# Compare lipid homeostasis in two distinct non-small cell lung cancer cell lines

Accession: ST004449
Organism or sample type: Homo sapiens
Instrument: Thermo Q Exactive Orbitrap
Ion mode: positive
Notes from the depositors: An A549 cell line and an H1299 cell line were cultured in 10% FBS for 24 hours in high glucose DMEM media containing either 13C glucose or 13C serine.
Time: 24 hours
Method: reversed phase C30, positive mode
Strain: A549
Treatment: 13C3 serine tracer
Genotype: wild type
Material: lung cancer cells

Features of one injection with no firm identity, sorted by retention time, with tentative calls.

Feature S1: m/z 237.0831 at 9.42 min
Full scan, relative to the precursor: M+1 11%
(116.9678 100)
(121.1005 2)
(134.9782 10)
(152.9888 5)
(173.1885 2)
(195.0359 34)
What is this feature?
Probably not a sample metabolite as such: calcium adduct ion, CaC8H21O3S+. Confidence 0.93.

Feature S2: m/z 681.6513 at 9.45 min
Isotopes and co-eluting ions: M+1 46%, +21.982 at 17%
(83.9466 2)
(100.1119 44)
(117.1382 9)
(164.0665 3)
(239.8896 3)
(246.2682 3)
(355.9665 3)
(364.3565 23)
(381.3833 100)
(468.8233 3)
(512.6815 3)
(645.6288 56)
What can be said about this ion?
Tentatively CCCCCCC(O)CCCCCCCCCCC(=O)NCCCCCCNC(=O)CCCCCCCCCCC(O)CCCCCC or a related isomer (C42H84N2O4, [M+H]+). Likely class: Fatty Acyls. Confidence 0.51.
Fragment ions: 100.1119 C6H14N+ | 117.1382 C6H17N2+ | 364.3565 C24H46NO+ | 381.3833 C24H49N2O+ | 645.6288 C42H81N2O2+ (loss of 2 H2O)
Ranked candidates for C42H84N2O4 [M+H]+: CCCCCCC(O)CCCCCCCCCCC(=O)NCCCCCCNC(=O)CCCCCCCCCCC(O)CCCCCC, p=51% | not listed, p=49%

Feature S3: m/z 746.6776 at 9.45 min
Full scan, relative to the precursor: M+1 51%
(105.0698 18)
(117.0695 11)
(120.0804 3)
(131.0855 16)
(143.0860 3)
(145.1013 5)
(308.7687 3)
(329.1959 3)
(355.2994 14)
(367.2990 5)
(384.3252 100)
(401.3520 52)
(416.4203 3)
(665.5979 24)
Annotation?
Fragments with one fitting formula: 131.0855 C10H11+, 117.0695 C9H9+, 105.0698 C8H9+. Ranked ion formulas (unconfirmed): C44H93NO5P+ (score 0.19, explains 86%).

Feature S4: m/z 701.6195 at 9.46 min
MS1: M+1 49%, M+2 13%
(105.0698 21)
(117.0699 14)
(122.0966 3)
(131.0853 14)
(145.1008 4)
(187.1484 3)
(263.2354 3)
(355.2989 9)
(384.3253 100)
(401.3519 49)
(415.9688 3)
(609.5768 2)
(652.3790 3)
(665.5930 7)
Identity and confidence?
Tentatively CCCCCCC(O)CCCCCCCCCCC(=O)NCc1cccc(CNC(=O)CCCCCCCCCCC(O)CCCCCC)c1 or a related isomer (C44H80N2O4, [M+H]+). Likely class: Fatty Acyls. Confidence 0.53.
Fragment ions: 105.0698 C8H9+ | 117.0699 C9H9+ | 131.0853 C10H11+ | 145.1008 C11H13+ | 355.2989 C25H39O+ | 384.3253 C26H42NO+ | 401.3519 C26H45N2O+ | 665.5930 C44H77N2O2+ (loss of 2 H2O)
Ranked candidates for C44H80N2O4 [M+H]+: CCCCCCC(O)CCCCCCCCCCC(=O)NCc1cccc(CNC(=O)CCCCCCCCCCC(O)CCCCCC)c1, p=53% | not listed, p=47%

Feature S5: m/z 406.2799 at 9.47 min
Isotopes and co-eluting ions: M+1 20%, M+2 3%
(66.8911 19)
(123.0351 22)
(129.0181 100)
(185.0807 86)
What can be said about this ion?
Likely formula C20H36O7 ([M+NH4]+, ion C20H40NO7+). Likely class: Carboxylic acids and derivatives. This scan alone may not settle the call. Confidence 0.93.
Fragment ions: 129.0181 C5H5O4+ | 185.0807 C9H13O4+
Ranked candidates for C20H36O7 [M+NH4]+: CCCCCCOC(=O)C(O)(CC(=O)OCCCC)CC(=O)OCCCC, p=25% | CCCCCCOC(=O)CC(O)(CC(=O)OCCCC)C(=O)OCCCC (in silico), p=13% | tributyl 2-ethoxypropane-1,2,3-tricarboxylate, CCCCOC(=O)CC(CC(=O)OCCCC)(OCC)C(=O)OCCCC, p=3% | not listed, p=59%

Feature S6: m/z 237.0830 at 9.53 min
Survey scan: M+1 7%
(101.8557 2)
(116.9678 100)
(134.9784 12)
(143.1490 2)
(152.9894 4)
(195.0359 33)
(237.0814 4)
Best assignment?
Probably not a sample metabolite as such: calcium adduct ion, CaC8H21O3S+. Confidence 0.93.

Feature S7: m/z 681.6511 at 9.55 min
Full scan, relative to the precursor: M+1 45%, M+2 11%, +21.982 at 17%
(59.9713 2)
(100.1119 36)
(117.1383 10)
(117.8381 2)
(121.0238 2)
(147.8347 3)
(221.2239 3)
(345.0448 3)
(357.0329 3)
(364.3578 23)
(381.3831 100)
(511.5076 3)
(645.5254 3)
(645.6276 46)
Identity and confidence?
Tentatively CCCCCCC(O)CCCCCCCCCCC(=O)NCCCCCCNC(=O)CCCCCCCCCCC(O)CCCCCC or a related isomer (C42H84N2O4, [M+H]+). Likely class: Fatty Acyls. Confidence 0.51.
Fragment ions: 100.1119 C6H14N+ | 117.1383 C6H17N2+ | 364.3578 C24H46NO+ | 381.3831 C24H49N2O+ | 645.6276 C42H81N2O2+ (loss of 2 H2O)
Ranked candidates for C42H84N2O4 [M+H]+: CCCCCCC(O)CCCCCCCCCCC(=O)NCCCCCCNC(=O)CCCCCCCCCCC(O)CCCCCC, p=51% | not listed, p=49%

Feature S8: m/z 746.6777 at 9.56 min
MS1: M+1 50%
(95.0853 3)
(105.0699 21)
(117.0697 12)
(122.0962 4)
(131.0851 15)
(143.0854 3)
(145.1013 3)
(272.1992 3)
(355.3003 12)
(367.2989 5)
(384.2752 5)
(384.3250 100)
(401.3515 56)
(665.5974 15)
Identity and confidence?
Fragments with one fitting formula: 131.0851 C10H11+, 117.0697 C9H9+, 105.0699 C8H9+. Ranked ion formulas (unconfirmed): C44H93NO5P+ (score 0.16, explains 92%).

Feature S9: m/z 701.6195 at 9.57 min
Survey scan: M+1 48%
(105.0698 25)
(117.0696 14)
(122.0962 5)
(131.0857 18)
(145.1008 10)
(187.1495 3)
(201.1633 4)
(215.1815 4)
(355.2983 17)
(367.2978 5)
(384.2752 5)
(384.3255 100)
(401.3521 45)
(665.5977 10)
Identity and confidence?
Tentatively CCCCCCC(O)CCCCCCCCCCC(=O)NCc1cccc(CNC(=O)CCCCCCCCCCC(O)CCCCCC)c1 or a related isomer (C44H80N2O4, [M+H]+). Likely class: Fatty Acyls. Confidence 0.54.
Fragment ions: 105.0698 C8H9+ | 117.0696 C9H9+ | 122.0962 C8H12N+ | 131.0857 C10H11+ | 145.1008 C11H13+ | 355.2983 C25H39O+ | 367.2978 C26H39O+ | 384.3255 C26H42NO+ | 401.3521 C26H45N2O+ | 665.5977 C44H77N2O2+ (loss of 2 H2O)
Ranked candidates for C44H80N2O4 [M+H]+: CCCCCCC(O)CCCCCCCCCCC(=O)NCc1cccc(CNC(=O)CCCCCCCCCCC(O)CCCCCC)c1, p=54% | not listed, p=46%

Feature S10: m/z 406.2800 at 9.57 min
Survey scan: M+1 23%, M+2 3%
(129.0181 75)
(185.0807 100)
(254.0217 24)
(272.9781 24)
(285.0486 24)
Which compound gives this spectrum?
Likely formula C20H36O7 ([M+NH4]+, ion C20H40NO7+). Likely class: Carboxylic acids and derivatives. This scan alone may not settle the call. Confidence 0.92.
Fragment ions: 129.0181 C5H5O4+ | 185.0807 C9H13O4+
Ranked candidates for C20H36O7 [M+NH4]+: CCCCCCOC(=O)C(O)(CC(=O)OCCCC)CC(=O)OCCCC, p=25% | CCCCCCOC(=O)CC(O)(CC(=O)OCCCC)C(=O)OCCCC (in silico), p=13% | tributyl 2-ethoxypropane-1,2,3-tricarboxylate, CCCCOC(=O)CC(CC(=O)OCCCC)(OCC)C(=O)OCCCC, p=3% | not listed, p=59%

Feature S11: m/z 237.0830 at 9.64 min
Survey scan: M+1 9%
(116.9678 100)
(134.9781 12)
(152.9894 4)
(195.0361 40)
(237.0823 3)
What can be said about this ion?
Probably not a sample metabolite as such: calcium adduct ion, CaC8H21O3S+. Confidence 0.93.

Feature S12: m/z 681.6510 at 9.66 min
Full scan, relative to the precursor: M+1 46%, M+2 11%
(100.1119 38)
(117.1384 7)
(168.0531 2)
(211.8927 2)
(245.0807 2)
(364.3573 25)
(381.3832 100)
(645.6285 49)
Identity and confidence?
Tentatively CCCCCCC(O)CCCCCCCCCCC(=O)NCCCCCCNC(=O)CCCCCCCCCCC(O)CCCCCC or a related isomer (C42H84N2O4, [M+H]+). Likely class: Fatty Acyls. Confidence 0.51.
Fragment ions: 100.1119 C6H14N+ | 117.1384 C6H17N2+ | 364.3573 C24H46NO+ | 381.3832 C24H49N2O+ | 645.6285 C42H81N2O2+ (loss of 2 H2O)
Ranked candidates for C42H84N2O4 [M+H]+: CCCCCCC(O)CCCCCCCCCCC(=O)NCCCCCCNC(=O)CCCCCCCCCCC(O)CCCCCC, p=51% | not listed, p=49%

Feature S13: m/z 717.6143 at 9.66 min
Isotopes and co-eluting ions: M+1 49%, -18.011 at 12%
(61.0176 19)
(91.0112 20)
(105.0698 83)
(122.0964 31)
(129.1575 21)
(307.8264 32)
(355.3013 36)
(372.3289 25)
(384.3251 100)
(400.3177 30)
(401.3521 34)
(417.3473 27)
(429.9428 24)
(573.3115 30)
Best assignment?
Fragments with one fitting formula: 122.0964 C8H12N+, 105.0698 C8H9+. Ranked ion formulas (unconfirmed): C44H81N2O5+ (score 0.15, explains 52%).

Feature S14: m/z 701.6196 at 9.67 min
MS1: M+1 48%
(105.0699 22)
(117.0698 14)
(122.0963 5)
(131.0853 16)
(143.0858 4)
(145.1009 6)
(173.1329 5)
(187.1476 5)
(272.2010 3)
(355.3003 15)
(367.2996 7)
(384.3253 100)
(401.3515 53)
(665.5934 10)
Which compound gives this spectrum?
Tentatively CCCCCCC(O)CCCCCCCCCCC(=O)NCc1cccc(CNC(=O)CCCCCCCCCCC(O)CCCCCC)c1 or a related isomer (C44H80N2O4, [M+H]+). Likely class: Fatty Acyls. Confidence 0.53.
Fragment ions: 105.0699 C8H9+ | 117.0698 C9H9+ | 122.0963 C8H12N+ | 131.0853 C10H11+ | 145.1009 C11H13+ | 173.1329 C13H17+ | 187.1476 C14H19+ | 355.3003 C25H39O+ | 367.2996 C26H39O+ | 384.3253 C26H42NO+ | 401.3515 C26H45N2O+ | 665.5934 C44H77N2O2+ (loss of 2 H2O)
Ranked candidates for C44H80N2O4 [M+H]+: CCCCCCC(O)CCCCCCCCCCC(=O)NCc1cccc(CNC(=O)CCCCCCCCCCC(O)CCCCCC)c1, p=53% | not listed, p=47%

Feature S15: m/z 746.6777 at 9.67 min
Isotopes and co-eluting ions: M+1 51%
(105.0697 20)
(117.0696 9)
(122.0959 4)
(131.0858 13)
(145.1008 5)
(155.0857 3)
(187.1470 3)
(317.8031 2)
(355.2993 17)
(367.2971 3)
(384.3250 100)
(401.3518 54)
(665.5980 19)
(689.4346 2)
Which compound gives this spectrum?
Fragments with one fitting formula: 145.1008 C11H13+, 131.0858 C10H11+, 117.0696 C9H9+, 105.0697 C8H9+. Ranked ion formulas (unconfirmed): C44H93NO5P+ (score 0.20, explains 83%).

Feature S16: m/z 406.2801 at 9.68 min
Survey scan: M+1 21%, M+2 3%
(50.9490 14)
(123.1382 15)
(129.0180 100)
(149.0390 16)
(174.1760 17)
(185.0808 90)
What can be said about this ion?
Likely formula C20H36O7 ([M+NH4]+, ion C20H40NO7+). Likely class: Carboxylic acids and derivatives. This scan alone may not settle the call. Confidence 0.93.
Fragment ions: 129.0180 C5H5O4+ | 185.0808 C9H13O4+
Ranked candidates for C20H36O7 [M+NH4]+: CCCCCCOC(=O)C(O)(CC(=O)OCCCC)CC(=O)OCCCC, p=25% | CCCCCCOC(=O)CC(O)(CC(=O)OCCCC)C(=O)OCCCC (in silico), p=13% | tributyl 2-ethoxypropane-1,2,3-tricarboxylate, CCCCOC(=O)CC(CC(=O)OCCCC)(OCC)C(=O)OCCCC, p=3% | not listed, p=59%

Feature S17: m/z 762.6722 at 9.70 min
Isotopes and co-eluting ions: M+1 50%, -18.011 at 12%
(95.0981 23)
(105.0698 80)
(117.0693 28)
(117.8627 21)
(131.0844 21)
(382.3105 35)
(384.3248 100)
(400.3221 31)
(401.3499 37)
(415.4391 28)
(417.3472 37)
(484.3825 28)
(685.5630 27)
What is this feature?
Fragments with one fitting formula: 117.0693 C9H9+, 105.0698 C8H9+.

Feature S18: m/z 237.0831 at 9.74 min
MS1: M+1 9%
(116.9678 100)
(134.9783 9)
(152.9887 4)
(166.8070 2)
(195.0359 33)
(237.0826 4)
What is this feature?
Probably not a sample metabolite as such: calcium adduct ion, CaC8H21O3S+. Confidence 0.93.

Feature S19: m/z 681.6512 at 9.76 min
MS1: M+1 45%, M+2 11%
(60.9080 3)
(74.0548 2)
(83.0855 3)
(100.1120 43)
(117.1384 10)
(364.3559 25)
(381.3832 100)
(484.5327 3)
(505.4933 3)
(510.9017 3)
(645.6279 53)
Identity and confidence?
Tentatively CCCCCCC(O)CCCCCCCCCCC(=O)NCCCCCCNC(=O)CCCCCCCCCCC(O)CCCCCC or a related isomer (C42H84N2O4, [M+H]+). Likely class: Fatty Acyls. Confidence 0.51.
Fragment ions: 100.1120 C6H14N+ | 117.1384 C6H17N2+ | 364.3559 C24H46NO+ | 381.3832 C24H49N2O+ | 645.6279 C42H81N2O2+ (loss of 2 H2O)
Ranked candidates for C42H84N2O4 [M+H]+: CCCCCCC(O)CCCCCCCCCCC(=O)NCCCCCCNC(=O)CCCCCCCCCCC(O)CCCCCC, p=51% | not listed, p=49%

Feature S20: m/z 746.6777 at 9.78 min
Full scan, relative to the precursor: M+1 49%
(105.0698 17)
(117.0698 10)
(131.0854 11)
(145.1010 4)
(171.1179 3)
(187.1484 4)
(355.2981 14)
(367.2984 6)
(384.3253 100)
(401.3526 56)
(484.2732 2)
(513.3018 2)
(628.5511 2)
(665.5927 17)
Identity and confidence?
Fragments with one fitting formula: 131.0854 C10H11+, 117.0698 C9H9+, 105.0698 C8H9+. Ranked ion formulas (unconfirmed): C44H93NO5P+ (score 0.16, explains 78%).

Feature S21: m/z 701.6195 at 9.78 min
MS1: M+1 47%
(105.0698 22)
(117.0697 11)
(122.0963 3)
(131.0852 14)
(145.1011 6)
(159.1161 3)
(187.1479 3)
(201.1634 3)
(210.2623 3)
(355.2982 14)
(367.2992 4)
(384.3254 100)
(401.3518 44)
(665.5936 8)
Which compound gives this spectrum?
Tentatively CCCCCCC(O)CCCCCCCCCCC(=O)NCc1cccc(CNC(=O)CCCCCCCCCCC(O)CCCCCC)c1 or a related isomer (C44H80N2O4, [M+H]+). Likely class: Fatty Acyls. Confidence 0.53.
Fragment ions: 105.0698 C8H9+ | 117.0697 C9H9+ | 131.0852 C10H11+ | 145.1011 C11H13+ | 355.2982 C25H39O+ | 384.3254 C26H42NO+ | 401.3518 C26H45N2O+ | 665.5936 C44H77N2O2+ (loss of 2 H2O)
Ranked candidates for C44H80N2O4 [M+H]+: CCCCCCC(O)CCCCCCCCCCC(=O)NCc1cccc(CNC(=O)CCCCCCCCCCC(O)CCCCCC)c1, p=53% | not listed, p=47%

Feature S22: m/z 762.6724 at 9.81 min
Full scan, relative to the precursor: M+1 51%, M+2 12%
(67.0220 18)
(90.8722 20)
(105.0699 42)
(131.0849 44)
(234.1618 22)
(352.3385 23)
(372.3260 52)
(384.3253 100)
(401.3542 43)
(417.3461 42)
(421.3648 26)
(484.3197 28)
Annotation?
Fragments with one fitting formula: 131.0849 C10H11+, 105.0699 C8H9+.

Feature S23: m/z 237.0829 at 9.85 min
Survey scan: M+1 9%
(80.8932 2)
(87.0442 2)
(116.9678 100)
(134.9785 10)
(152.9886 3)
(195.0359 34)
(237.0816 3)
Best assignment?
Probably not a sample metabolite as such: calcium adduct ion, CaC8H21O3S+. Confidence 0.93.

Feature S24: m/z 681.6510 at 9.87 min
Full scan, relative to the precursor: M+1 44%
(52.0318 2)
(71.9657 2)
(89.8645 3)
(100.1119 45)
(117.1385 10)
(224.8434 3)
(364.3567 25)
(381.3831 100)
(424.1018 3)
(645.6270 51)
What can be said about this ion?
Tentatively CCCCCCC(O)CCCCCCCCCCC(=O)NCCCCCCNC(=O)CCCCCCCCCCC(O)CCCCCC or a related isomer (C42H84N2O4, [M+H]+). Likely class: Fatty Acyls. Confidence 0.51.
Fragment ions: 100.1119 C6H14N+ | 117.1385 C6H17N2+ | 364.3567 C24H46NO+ | 381.3831 C24H49N2O+ | 645.6270 C42H81N2O2+ (loss of 2 H2O)
Ranked candidates for C42H84N2O4 [M+H]+: CCCCCCC(O)CCCCCCCCCCC(=O)NCCCCCCNC(=O)CCCCCCCCCCC(O)CCCCCC, p=51% | not listed, p=49%

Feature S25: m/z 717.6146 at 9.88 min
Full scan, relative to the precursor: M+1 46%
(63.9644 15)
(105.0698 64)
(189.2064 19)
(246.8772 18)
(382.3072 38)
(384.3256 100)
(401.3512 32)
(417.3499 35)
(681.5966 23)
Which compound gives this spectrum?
Precursor loses 2 H2O to 681.5966. Fragments with one fitting formula: 105.0698 C8H9+.

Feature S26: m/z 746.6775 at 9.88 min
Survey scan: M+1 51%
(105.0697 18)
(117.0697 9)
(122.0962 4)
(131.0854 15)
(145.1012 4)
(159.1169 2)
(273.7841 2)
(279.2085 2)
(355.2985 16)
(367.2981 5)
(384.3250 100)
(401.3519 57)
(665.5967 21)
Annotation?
Fragments with one fitting formula: 131.0854 C10H11+, 117.0697 C9H9+, 105.0697 C8H9+. Ranked ion formulas (unconfirmed): C44H93NO5P+ (score 0.33, explains 95%).

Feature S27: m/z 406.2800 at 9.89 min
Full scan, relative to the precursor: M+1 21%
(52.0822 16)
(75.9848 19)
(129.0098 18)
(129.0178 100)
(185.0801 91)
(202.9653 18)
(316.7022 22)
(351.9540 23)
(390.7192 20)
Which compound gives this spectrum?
Likely formula C20H36O7 ([M+NH4]+, ion C20H40NO7+). Likely class: Carboxylic acids and derivatives. This scan alone may not settle the call. Confidence 0.93.
Fragment ions: 129.0178 C5H5O4+ | 185.0801 C9H13O4+
Ranked candidates for C20H36O7 [M+NH4]+: CCCCCCOC(=O)C(O)(CC(=O)OCCCC)CC(=O)OCCCC, p=25% | CCCCCCOC(=O)CC(O)(CC(=O)OCCCC)C(=O)OCCCC (in silico), p=13% | tributyl 2-ethoxypropane-1,2,3-tricarboxylate, CCCCOC(=O)CC(CC(=O)OCCCC)(OCC)C(=O)OCCCC, p=3% | not listed, p=59%

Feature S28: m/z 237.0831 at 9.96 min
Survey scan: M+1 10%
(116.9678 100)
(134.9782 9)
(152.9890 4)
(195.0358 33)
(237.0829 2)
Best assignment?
Probably not a sample metabolite as such: calcium adduct ion, CaC8H21O3S+. Confidence 0.93.

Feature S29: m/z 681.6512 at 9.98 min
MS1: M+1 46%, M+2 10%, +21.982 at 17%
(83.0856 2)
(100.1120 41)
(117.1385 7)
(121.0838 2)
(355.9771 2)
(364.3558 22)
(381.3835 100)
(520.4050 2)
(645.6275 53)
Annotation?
Tentatively CCCCCCC(O)CCCCCCCCCCC(=O)NCCCCCCNC(=O)CCCCCCCCCCC(O)CCCCCC or a related isomer (C42H84N2O4, [M+H]+). Likely class: Fatty Acyls. Confidence 0.51.
Fragment ions: 100.1120 C6H14N+ | 117.1385 C6H17N2+ | 364.3558 C24H46NO+ | 381.3835 C24H49N2O+ | 645.6275 C42H81N2O2+ (loss of 2 H2O)
Ranked candidates for C42H84N2O4 [M+H]+: CCCCCCC(O)CCCCCCCCCCC(=O)NCCCCCCNC(=O)CCCCCCCCCCC(O)CCCCCC, p=51% | not listed, p=49%
